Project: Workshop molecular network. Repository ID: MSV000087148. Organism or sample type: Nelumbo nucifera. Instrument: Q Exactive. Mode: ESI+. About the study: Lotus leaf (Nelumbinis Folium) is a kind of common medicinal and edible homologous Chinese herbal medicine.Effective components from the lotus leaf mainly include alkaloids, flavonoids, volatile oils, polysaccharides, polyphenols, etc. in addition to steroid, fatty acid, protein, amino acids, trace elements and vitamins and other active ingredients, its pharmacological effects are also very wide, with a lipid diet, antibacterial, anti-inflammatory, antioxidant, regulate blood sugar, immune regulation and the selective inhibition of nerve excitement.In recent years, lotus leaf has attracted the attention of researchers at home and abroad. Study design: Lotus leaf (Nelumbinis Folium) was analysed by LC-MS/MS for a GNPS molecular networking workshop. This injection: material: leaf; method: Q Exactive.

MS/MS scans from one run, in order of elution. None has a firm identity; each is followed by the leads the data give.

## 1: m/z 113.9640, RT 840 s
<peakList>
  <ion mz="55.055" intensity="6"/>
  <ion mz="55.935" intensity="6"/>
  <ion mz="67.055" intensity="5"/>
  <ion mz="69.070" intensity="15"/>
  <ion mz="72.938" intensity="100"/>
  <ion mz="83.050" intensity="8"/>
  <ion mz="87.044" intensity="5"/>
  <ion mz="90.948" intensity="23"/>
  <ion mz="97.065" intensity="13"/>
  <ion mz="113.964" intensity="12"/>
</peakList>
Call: Likely iron adduct ion: FeC2H4NO+. Estimated probability 0.95.

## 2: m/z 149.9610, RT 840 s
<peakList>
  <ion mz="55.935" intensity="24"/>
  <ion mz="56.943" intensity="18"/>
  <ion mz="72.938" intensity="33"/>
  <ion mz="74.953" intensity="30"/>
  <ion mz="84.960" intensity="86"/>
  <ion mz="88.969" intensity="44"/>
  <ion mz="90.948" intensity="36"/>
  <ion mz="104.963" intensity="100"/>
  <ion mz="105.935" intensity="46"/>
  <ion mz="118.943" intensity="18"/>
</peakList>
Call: Reads as inorganic or metal-containing ion. Estimated probability 0.80.

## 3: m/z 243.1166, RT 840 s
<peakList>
  <ion mz="84.960" intensity="14"/>
  <ion mz="91.054" intensity="6" assignment="C7H7+"/>
  <ion mz="102.091" intensity="24"/>
  <ion mz="123.117" intensity="9"/>
  <ion mz="165.069" intensity="65" assignment="C13H9+"/>
  <ion mz="166.073" intensity="9"/>
  <ion mz="214.933" intensity="6"/>
  <ion mz="216.913" intensity="7"/>
  <ion mz="228.093" intensity="9" assignment="C18H12+•"/>
  <ion mz="243.116" intensity="100" assignment="C19H15+ precursor"/>
</peakList>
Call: Tentatively Triphenylmethanol, OC(c1ccccc1)(c1ccccc1)c1ccccc1 (C19H16O, [M+H-H2O]+). Estimated probability 0.56.
Chance of each structure: Triphenylmethanol, OC(c1ccccc1)(c1ccccc1)c1ccccc1 as [M+H-H2O]+, p=0.56; 9-phenyl-9H-fluorene, c1ccc(C2c3ccccc3-c3ccccc32)cc1 as [M+H]+, p=0.03; not listed, p=0.41

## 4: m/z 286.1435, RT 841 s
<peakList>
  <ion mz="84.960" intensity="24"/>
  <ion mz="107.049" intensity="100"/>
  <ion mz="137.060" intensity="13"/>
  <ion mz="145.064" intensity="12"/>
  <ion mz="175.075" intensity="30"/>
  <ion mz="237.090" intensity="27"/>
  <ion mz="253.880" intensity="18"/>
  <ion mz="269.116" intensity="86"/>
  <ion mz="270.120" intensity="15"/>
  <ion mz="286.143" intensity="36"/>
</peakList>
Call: Composition C17H20NO3+; not identified further.

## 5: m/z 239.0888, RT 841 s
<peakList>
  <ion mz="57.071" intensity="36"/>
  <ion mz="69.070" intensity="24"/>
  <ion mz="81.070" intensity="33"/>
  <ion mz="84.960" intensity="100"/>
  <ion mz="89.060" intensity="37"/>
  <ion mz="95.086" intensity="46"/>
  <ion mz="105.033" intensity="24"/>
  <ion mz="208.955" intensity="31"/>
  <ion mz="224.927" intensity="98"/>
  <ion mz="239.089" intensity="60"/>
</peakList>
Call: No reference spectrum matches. No confident formula. By mass alone: 95.086 C7H11+, 89.060 C4H9O2+, 81.070 C6H9+, 69.070 C5H9+. Often a marker: 89.060 (polyethylene glycol unit); isomers are possible.

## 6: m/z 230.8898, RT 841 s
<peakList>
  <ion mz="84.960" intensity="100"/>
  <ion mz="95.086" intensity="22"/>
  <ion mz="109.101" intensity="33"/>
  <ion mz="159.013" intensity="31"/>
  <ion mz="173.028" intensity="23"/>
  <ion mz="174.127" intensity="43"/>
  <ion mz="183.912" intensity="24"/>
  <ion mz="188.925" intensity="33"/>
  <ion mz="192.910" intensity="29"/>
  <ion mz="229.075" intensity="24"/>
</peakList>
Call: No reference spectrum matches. No confident formula.

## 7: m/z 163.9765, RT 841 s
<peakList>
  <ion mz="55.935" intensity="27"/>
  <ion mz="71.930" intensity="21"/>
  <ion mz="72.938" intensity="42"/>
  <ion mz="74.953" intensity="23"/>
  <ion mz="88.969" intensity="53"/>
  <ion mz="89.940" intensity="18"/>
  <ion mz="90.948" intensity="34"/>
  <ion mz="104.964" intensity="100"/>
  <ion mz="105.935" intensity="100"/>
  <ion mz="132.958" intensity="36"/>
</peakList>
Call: Reads as inorganic or metal-containing ion. Estimated probability 0.80.

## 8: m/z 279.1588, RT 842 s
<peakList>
  <ion mz="57.071" intensity="21" assignment="C4H9+"/>
  <ion mz="84.960" intensity="9"/>
  <ion mz="149.023" intensity="100" assignment="C8H5O3+"/>
  <ion mz="150.026" intensity="8"/>
  <ion mz="208.883" intensity="10"/>
  <ion mz="226.893" intensity="11"/>
  <ion mz="235.168" intensity="5"/>
  <ion mz="236.878" intensity="5"/>
  <ion mz="237.908" intensity="5"/>
  <ion mz="248.900" intensity="11"/>
</peakList>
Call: C16H23O4+; most likely C16H22O4 as [M+H]+. No structure assigned. Class: Benzene and substituted derivatives. Estimated probability 0.86.
Chance of each structure for C16H22O4 [M+H]+: Octyl hydrogen phthalate, CCCCCCCCOC(=O)c1ccccc1C(=O)O, p=0.10; Diisobutyl phthalate, CC(C)COC(=O)c1ccccc1C(=O)OCC(C)C, p=0.06; MEHP, CCCCC(CC)COC(=O)c1ccccc1C(=O)O, p=0.05; Dibutyl phthalate, CCCCOC(=O)c1ccccc1C(=O)OCCCC, p=0.05; not listed, p=0.74

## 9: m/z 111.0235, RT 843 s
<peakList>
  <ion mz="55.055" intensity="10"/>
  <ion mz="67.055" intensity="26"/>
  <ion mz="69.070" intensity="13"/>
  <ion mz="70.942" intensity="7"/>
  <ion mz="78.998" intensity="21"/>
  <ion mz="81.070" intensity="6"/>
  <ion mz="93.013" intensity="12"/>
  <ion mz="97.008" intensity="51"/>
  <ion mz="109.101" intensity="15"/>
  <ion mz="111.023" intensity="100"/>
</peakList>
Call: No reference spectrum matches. No confident formula. Precursor loses H2O to 93.013, CH4O to 78.998.

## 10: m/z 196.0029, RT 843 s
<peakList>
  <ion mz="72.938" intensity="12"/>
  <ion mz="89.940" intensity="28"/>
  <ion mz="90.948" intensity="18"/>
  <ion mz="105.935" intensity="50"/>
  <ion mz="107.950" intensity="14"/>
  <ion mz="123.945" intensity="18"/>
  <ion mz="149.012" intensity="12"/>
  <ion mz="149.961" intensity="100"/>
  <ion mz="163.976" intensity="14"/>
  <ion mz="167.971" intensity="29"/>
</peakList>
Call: Reads as inorganic or metal-containing ion. Estimated probability 0.80.

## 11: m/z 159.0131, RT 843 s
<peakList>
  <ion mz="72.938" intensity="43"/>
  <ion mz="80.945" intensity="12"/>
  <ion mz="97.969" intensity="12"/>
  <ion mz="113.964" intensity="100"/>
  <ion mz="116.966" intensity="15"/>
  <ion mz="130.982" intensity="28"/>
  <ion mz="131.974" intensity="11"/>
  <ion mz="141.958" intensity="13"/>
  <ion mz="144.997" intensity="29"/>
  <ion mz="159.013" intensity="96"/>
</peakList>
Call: Reads as inorganic or metal-containing ion. Estimated probability 0.80.

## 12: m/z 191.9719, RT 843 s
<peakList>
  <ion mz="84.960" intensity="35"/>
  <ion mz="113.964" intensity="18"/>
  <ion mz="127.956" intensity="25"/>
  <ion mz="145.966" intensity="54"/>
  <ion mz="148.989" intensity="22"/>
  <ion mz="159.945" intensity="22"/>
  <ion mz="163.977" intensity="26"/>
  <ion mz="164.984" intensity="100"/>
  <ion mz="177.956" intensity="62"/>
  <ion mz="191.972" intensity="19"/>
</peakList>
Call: Reads as inorganic or metal-containing ion. Estimated probability 0.80.

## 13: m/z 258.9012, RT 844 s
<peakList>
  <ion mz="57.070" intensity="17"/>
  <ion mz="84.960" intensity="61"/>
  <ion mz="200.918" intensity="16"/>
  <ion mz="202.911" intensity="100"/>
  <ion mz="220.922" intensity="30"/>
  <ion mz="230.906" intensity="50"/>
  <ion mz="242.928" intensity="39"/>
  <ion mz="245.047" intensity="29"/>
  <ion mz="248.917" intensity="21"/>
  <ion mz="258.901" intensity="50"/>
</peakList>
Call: Reads as inorganic or metal-containing ion. Estimated probability 0.80.

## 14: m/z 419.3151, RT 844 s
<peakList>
  <ion mz="57.071" intensity="48" assignment="C4H9+"/>
  <ion mz="71.086" intensity="100" assignment="C5H11+"/>
  <ion mz="84.960" intensity="7"/>
  <ion mz="85.102" intensity="57" assignment="C6H13+"/>
  <ion mz="149.023" intensity="70" assignment="C8H5O3+"/>
  <ion mz="150.026" intensity="7"/>
  <ion mz="158.925" intensity="6"/>
  <ion mz="279.886" intensity="5"/>
  <ion mz="315.969" intensity="7"/>
</peakList>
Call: C26H43O4+; most likely C26H42O4 as [M+H]+. No structure assigned. Class: Benzene and substituted derivatives. Estimated probability 0.97.
Chance of each structure for C26H42O4 [M+H]+: Diisononyl phthalate, CC(C)CCCCCCOC(=O)c1ccccc1C(=O)OCCCCCCC(C)C, p=0.30; Bis(3,5,5-trimethylhexyl) phthalate, CC(CCOC(=O)c1ccccc1C(=O)OCCC(C)CC(C)(C)C)CC(C)(C)C, p=0.05; bis(2,4-dimethylheptyl) benzene-1,2-dicarboxylate, CCCC(C)CC(C)COC(=O)c1ccccc1C(=O)OCC(C)CC(C)CCC, p=0.03; not listed, p=0.62

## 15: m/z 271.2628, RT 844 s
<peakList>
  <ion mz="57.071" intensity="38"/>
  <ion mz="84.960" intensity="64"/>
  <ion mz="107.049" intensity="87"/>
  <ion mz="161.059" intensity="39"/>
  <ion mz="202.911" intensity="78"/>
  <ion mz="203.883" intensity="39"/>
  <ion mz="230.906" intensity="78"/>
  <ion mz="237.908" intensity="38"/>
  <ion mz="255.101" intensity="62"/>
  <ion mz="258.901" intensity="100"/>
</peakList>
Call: C17H35O2+; most likely C17H34O2 as [M+H]+. No structure assigned. Some main peaks are unassigned, so the spectrum may be mixed.

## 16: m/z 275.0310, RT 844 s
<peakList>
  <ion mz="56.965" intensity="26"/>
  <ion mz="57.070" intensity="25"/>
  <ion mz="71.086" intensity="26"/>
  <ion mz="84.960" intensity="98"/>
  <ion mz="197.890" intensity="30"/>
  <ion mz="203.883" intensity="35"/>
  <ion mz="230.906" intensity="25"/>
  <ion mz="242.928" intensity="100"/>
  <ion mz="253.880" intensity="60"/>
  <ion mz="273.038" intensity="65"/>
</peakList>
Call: Reads as inorganic or metal-containing ion. Estimated probability 0.80.

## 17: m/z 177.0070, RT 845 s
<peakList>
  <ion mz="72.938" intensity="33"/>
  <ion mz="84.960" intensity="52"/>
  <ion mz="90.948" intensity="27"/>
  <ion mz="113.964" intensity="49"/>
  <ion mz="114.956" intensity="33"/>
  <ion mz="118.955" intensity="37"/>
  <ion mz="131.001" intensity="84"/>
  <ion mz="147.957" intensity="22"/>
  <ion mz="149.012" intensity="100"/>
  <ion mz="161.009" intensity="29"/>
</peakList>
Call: Reads as inorganic or metal-containing ion. Estimated probability 0.65.

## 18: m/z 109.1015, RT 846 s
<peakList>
  <ion mz="67.055" intensity="100" assignment="C5H7+"/>
  <ion mz="71.930" intensity="9"/>
  <ion mz="72.938" intensity="49"/>
  <ion mz="78.998" intensity="14"/>
  <ion mz="79.055" intensity="10" assignment="C6H7+"/>
  <ion mz="81.070" intensity="29" assignment="C6H9+"/>
  <ion mz="89.940" intensity="9"/>
  <ion mz="90.948" intensity="18"/>
  <ion mz="97.008" intensity="33"/>
  <ion mz="109.101" intensity="75" assignment="C8H13+ precursor"/>
</peakList>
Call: Best ion formula, uncertain: C8H13+. Estimated probability 0.70.

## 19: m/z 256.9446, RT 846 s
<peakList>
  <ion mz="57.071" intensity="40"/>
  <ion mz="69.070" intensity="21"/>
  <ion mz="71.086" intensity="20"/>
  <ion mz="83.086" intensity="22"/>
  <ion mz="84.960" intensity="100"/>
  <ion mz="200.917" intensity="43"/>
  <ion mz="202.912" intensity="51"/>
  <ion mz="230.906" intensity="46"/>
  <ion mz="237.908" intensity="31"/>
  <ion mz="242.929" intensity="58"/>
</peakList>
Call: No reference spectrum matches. No confident formula.

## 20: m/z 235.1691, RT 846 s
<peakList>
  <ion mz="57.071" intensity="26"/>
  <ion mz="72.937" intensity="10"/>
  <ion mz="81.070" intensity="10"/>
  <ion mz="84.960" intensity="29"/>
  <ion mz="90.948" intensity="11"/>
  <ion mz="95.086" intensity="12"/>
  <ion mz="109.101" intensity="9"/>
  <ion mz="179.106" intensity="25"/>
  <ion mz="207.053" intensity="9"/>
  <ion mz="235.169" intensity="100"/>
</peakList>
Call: Composition C15H23O2+; not identified further.

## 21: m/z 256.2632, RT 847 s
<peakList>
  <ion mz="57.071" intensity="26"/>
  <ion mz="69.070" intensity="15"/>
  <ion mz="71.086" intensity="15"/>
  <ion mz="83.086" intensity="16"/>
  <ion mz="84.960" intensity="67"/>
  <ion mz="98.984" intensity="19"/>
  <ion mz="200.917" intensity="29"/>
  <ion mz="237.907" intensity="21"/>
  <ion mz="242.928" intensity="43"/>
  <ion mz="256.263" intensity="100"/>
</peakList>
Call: Best ion formula, uncertain: C16H34NO+.

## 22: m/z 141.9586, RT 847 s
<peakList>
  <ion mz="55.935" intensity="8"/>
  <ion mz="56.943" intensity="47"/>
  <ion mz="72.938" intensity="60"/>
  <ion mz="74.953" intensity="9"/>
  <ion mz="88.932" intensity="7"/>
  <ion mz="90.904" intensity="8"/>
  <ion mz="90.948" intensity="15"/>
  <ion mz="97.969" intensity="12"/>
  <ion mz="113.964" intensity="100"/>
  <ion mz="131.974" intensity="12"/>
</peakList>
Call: Reads as inorganic or metal-containing ion. Estimated probability 0.80.

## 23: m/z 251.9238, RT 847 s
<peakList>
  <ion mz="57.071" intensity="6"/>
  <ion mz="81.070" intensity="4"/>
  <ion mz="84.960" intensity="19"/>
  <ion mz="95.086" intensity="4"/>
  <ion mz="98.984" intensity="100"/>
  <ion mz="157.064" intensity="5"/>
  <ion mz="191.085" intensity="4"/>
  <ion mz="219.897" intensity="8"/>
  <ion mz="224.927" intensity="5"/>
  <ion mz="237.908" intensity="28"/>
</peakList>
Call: Reads as inorganic or metal-containing ion. Estimated probability 0.80.

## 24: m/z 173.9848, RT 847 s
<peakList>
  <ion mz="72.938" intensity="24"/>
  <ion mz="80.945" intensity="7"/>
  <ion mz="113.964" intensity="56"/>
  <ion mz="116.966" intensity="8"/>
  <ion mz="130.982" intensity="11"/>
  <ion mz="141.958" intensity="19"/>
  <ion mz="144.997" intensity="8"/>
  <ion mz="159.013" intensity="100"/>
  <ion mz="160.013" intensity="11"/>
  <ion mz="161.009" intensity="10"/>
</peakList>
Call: Reads as inorganic or metal-containing ion. Estimated probability 0.80.

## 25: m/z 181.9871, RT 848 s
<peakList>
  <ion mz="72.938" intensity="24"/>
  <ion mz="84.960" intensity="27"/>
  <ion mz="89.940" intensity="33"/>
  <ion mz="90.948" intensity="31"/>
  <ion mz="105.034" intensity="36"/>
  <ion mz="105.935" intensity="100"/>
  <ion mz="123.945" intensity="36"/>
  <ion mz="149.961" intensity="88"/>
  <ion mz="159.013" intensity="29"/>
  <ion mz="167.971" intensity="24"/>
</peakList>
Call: Reads as inorganic or metal-containing ion. Estimated probability 0.80.

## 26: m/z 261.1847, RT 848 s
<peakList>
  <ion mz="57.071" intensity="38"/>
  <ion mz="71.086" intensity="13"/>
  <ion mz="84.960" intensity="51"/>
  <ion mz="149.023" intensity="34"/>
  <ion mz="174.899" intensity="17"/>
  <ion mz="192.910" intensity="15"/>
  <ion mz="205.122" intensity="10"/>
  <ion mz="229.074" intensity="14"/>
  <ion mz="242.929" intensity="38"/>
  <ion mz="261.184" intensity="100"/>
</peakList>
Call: Best ion formula, uncertain: C17H25O2+. This spectrum alone may not be enough to confirm it.

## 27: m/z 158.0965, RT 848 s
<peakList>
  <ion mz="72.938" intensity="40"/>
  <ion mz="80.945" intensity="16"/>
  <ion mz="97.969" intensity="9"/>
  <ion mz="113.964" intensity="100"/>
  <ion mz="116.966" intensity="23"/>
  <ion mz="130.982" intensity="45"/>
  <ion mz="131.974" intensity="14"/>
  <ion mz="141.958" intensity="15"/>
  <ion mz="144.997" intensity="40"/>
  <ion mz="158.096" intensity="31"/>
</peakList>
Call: Reads as inorganic or metal-containing ion. Estimated probability 0.80.

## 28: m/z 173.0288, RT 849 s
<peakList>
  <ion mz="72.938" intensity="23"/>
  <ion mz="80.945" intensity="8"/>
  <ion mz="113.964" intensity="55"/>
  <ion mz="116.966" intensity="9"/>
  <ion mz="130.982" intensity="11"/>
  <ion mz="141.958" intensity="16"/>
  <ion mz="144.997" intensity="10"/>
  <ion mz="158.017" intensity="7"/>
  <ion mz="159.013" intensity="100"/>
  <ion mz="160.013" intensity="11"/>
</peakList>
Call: Reads as inorganic or metal-containing ion. Estimated probability 0.80.

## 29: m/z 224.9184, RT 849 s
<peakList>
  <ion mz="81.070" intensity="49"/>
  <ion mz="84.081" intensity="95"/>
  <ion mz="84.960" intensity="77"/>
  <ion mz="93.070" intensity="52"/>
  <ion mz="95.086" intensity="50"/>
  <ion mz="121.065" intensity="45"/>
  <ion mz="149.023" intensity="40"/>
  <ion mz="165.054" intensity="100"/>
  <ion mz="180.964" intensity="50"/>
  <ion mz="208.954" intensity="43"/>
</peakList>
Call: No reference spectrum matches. No confident formula.

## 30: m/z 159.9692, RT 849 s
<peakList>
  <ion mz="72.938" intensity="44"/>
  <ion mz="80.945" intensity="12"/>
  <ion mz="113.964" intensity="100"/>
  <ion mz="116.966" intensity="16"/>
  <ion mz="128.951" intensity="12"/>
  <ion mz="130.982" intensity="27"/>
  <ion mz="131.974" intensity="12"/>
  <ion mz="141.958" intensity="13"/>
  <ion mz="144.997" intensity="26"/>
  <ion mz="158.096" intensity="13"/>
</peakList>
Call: Reads as inorganic or metal-containing ion. Estimated probability 0.80.

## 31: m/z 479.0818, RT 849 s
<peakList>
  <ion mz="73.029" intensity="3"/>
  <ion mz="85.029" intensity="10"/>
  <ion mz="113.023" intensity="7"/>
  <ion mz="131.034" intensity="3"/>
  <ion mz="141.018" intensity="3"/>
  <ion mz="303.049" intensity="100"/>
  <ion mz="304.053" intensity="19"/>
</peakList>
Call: Composition C21H19O13+; not identified further.

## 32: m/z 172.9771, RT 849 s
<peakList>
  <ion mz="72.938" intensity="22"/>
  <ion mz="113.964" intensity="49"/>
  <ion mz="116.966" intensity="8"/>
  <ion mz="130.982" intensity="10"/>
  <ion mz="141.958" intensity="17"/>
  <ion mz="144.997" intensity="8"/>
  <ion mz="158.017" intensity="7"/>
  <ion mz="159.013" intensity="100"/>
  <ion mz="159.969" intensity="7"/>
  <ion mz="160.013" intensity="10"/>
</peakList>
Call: Reads as inorganic or metal-containing ion. Estimated probability 0.80.

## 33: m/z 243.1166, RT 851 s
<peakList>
  <ion mz="84.960" intensity="12"/>
  <ion mz="102.092" intensity="28"/>
  <ion mz="123.117" intensity="10"/>
  <ion mz="165.070" intensity="65" assignment="C13H9+"/>
  <ion mz="166.073" intensity="7"/>
  <ion mz="200.918" intensity="5"/>
  <ion mz="216.913" intensity="6"/>
  <ion mz="228.093" intensity="10" assignment="C18H12+•"/>
  <ion mz="229.074" intensity="6"/>
  <ion mz="243.116" intensity="100" assignment="C19H15+ precursor"/>
</peakList>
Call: Tentatively Triphenylmethanol, OC(c1ccccc1)(c1ccccc1)c1ccccc1 (C19H16O, [M+H-H2O]+). Estimated probability 0.56.
Chance of each structure: Triphenylmethanol, OC(c1ccccc1)(c1ccccc1)c1ccccc1 as [M+H-H2O]+, p=0.56; 9-phenyl-9H-fluorene, c1ccc(C2c3ccccc3-c3ccccc32)cc1 as [M+H]+, p=0.03; not listed, p=0.41

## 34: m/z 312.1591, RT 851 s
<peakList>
  <ion mz="57.071" intensity="42" assignment="C4H9+"/>
  <ion mz="71.086" intensity="33" assignment="C5H11+"/>
  <ion mz="84.960" intensity="30"/>
  <ion mz="157.064" intensity="70" assignment="C11H9O+"/>
  <ion mz="206.117" intensity="41" assignment="C12H16NO2+"/>
  <ion mz="253.158" intensity="59" assignment="C18H21O+"/>
  <ion mz="269.116" intensity="100"/>
  <ion mz="283.132" intensity="73"/>
  <ion mz="299.113" intensity="32"/>
  <ion mz="312.159" intensity="86" assignment="C19H22NO3+ precursor"/>
</peakList>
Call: C19H22NO3+; most likely C19H21NO3 as [M+H]+. No structure assigned. Estimated probability 0.74.
Chance of each structure for C19H21NO3 [M+H]+: Pronuciferine, COc1cc2c3c(c1OC)C1(C=CC(=O)C=C1)CC3N(C)CC2, p=0.17; not listed, p=0.83
